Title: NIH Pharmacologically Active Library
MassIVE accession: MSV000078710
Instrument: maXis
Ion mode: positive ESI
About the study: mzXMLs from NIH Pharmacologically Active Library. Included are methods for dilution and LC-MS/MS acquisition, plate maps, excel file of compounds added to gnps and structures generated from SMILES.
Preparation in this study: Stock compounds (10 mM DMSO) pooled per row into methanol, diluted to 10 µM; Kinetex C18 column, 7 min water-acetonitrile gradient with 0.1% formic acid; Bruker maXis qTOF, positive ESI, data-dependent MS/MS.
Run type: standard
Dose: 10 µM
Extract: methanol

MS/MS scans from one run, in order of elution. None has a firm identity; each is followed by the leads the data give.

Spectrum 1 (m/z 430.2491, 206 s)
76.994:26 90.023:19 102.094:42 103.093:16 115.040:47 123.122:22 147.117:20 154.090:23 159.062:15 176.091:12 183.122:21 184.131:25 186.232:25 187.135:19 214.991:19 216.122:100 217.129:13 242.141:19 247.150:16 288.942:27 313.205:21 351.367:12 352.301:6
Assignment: Tentative composition C21H36NO8+. A better scan would help confirm this. Some main peaks are unassigned, so the spectrum may be mixed.

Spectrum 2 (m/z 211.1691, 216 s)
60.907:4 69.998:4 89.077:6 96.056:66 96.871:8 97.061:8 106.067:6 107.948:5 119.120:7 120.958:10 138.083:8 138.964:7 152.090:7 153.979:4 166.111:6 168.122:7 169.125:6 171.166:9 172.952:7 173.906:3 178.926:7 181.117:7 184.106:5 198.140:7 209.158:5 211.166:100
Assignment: [M+H]+ of C9H18N6; best candidate, uncertain: altretamine, CN(C)c1nc(N(C)C)nc(N(C)C)n1.

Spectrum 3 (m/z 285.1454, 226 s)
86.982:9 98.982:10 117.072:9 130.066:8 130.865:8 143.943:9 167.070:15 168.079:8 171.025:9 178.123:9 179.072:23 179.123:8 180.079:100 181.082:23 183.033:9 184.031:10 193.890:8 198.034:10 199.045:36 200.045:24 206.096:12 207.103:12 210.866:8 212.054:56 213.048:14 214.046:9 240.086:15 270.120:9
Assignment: [M+H]+ of C17H20N2S; best candidate, uncertain: Promethazine, CC(CN1c2ccccc2Sc2ccccc21)N(C)C. A better scan would help confirm this. Estimated probability 0.61.
Assigned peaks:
  117.072 C6H13S+
  130.066 C9H8N+
  168.079 C12H10N+
  171.025 C11H7S+
  180.079 C13H10N+
  206.096 C15H12N+ (C2H9NS lost)
  212.054 C13H10NS+ (C4H11N lost)
  213.048 C12H9N2S+ (C5H12 lost)
  240.086 C15H14NS+ (C2H7N lost)
Ranked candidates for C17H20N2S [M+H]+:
  Promethazine, CC(CN1c2ccccc2Sc2ccccc21)N(C)C, p=61%
  something else, p=39%

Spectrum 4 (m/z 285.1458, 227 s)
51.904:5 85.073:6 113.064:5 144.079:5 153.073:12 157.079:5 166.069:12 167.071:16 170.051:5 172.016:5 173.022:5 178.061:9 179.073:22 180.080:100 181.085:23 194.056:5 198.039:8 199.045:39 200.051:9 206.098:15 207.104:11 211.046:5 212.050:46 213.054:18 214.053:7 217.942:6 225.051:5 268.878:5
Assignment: Reads as calcium adduct ion (CaC12H25N2O3+). Estimated probability 0.66.

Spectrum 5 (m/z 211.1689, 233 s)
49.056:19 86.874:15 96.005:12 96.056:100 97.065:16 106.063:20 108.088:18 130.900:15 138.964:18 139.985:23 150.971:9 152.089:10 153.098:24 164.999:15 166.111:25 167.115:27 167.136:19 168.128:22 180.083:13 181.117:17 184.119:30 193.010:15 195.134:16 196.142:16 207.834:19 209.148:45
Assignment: [M+H]+ of C9H18N6: altretamine, CN(C)c1nc(N(C)C)nc(N(C)C)n1.

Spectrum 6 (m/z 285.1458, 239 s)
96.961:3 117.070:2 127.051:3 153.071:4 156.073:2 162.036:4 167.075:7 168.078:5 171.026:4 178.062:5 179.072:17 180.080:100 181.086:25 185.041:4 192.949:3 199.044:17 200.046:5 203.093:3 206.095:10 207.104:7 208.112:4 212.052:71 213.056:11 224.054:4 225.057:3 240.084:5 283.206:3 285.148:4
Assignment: Reads as calcium adduct ion (CaC12H25N2O3+). Estimated probability 0.66.

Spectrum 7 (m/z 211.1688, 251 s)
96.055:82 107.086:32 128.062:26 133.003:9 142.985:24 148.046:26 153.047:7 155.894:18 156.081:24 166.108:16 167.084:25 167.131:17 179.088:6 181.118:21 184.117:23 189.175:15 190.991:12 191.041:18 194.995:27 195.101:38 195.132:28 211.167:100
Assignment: [M+H]+ of C9H18N6, probably altretamine, CN(C)c1nc(N(C)C)nc(N(C)C)n1.

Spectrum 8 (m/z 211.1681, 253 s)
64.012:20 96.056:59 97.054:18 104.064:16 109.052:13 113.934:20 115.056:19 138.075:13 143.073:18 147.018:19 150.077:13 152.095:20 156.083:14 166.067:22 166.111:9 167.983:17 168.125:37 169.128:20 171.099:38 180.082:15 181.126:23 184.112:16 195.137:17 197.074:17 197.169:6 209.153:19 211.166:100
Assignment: [M+H]+ of C9H18N6; best candidate, uncertain: altretamine, CN(C)c1nc(N(C)C)nc(N(C)C)n1. Some main peaks are unassigned, so the spectrum may be mixed.

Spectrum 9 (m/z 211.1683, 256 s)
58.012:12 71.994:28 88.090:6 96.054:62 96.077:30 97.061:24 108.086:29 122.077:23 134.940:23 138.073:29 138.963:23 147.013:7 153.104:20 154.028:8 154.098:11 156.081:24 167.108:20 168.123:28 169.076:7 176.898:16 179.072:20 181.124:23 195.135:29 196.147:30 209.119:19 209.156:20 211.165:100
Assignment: [M+H]+ of C9H18N6; best candidate, uncertain: altretamine, CN(C)c1nc(N(C)C)nc(N(C)C)n1. Some main peaks are unassigned, so the spectrum may be mixed.

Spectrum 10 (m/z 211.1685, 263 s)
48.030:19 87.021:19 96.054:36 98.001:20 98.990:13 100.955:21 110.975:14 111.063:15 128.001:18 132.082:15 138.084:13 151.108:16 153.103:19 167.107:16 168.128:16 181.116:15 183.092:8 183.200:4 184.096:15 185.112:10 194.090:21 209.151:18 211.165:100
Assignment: Composition C9H19N6+; not identified further. A better scan would help confirm this. Some main peaks are unassigned, so the spectrum may be mixed.

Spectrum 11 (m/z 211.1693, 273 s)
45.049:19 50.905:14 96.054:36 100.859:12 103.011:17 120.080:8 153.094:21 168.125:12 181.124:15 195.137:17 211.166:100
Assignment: [M+H]+ of C9H18N6; best candidate, uncertain: altretamine, CN(C)c1nc(N(C)C)nc(N(C)C)n1.

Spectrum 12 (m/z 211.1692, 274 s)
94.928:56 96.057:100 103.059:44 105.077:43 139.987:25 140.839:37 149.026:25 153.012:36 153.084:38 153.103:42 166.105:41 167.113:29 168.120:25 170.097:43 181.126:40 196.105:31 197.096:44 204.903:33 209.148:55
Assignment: [M+H]+ of C9H18N6; a weak lead is altretamine, CN(C)c1nc(N(C)C)nc(N(C)C)n1 or something close to it. Some main peaks are unassigned, so the spectrum may be mixed.

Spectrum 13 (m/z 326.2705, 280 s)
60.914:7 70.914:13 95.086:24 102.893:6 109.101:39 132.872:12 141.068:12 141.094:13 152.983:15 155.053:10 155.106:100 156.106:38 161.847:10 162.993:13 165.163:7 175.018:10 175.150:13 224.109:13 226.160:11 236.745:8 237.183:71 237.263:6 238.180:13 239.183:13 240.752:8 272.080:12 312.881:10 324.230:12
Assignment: Tentative composition C19H36NO3+. Estimated probability 0.81.
Assigned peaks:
  95.086 C7H11+
  109.101 C8H13+
  141.068 C11H9+
  155.106 C9H15O2+
  165.163 C12H21+
  237.183 C15H25O2+ (C4H11NO lost)
  238.180 C14H24NO2+ (C5H12O lost)

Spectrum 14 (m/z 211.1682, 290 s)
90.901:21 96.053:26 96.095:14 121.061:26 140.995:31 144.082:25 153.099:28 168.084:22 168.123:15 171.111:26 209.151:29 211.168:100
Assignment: Tentative composition C9H19N6+.

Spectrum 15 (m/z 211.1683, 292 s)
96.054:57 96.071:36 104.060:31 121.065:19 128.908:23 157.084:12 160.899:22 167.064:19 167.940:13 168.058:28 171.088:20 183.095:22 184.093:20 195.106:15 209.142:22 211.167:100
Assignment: [M+H]+ of C9H18N6; a weak lead is altretamine, CN(C)c1nc(N(C)C)nc(N(C)C)n1 or something close to it. Some main peaks are unassigned, so the spectrum may be mixed.

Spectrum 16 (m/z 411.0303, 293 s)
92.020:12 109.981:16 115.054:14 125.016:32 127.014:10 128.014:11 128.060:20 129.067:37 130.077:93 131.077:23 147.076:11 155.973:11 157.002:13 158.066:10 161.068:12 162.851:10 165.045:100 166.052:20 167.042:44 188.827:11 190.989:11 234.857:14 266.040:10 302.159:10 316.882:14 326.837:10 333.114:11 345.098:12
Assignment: [M+H]+ of C19H17Cl3N2S; best candidate, uncertain: Butoconazole, Clc1ccc(CCC(Cn2ccnc2)Sc2c(Cl)cccc2Cl)cc1. Likely class: Benzene and substituted derivatives. A better scan would help confirm this. Estimated probability 0.57.
Assigned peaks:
  115.054 C9H7+
Ranked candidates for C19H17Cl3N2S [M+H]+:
  Butoconazole, Clc1ccc(CCC(Cn2ccnc2)Sc2c(Cl)cccc2Cl)cc1, p=57%
  Clc1ccc(CCC(Cn2ccnc2)Sc2cccc(Cl)c2Cl)cc1, p=6%
  something else, p=37%

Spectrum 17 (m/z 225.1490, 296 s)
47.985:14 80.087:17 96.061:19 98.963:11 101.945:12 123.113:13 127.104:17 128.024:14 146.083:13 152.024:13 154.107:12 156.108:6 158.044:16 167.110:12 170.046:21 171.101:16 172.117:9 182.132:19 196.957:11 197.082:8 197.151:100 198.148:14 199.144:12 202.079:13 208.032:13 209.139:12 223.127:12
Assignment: Tentative composition C13H21O3+. A better scan would help confirm this. Some main peaks are unassigned, so the spectrum may be mixed.

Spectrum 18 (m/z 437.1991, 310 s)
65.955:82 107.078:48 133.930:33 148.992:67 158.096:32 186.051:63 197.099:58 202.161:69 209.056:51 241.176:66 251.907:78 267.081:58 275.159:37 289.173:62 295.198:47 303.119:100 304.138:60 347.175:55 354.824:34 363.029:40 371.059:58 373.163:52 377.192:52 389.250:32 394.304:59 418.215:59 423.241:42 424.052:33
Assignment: Tentative composition C24H30NaO6+. This ion alone may not settle the call. Some main peaks are unassigned, so the spectrum may be mixed.

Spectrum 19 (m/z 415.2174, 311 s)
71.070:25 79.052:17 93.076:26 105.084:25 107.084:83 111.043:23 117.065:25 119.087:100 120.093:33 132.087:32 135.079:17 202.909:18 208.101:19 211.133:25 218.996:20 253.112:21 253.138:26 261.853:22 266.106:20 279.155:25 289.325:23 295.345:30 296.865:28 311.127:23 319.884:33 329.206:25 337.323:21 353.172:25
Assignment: Tentative composition C24H32ClN2O2+. A better scan would help confirm this. Estimated probability 0.77.
Assigned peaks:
  79.052 C6H7+
  107.084 C8H11+
  111.043 C6H7O2+
  117.065 C4H9N2O2+
  119.087 C9H11+
  135.079 C9H11O+
  253.112 C13H18ClN2O+
  311.127 C19H20ClN2+
  329.206 C22H30Cl+ (C2H2N2O2 lost)
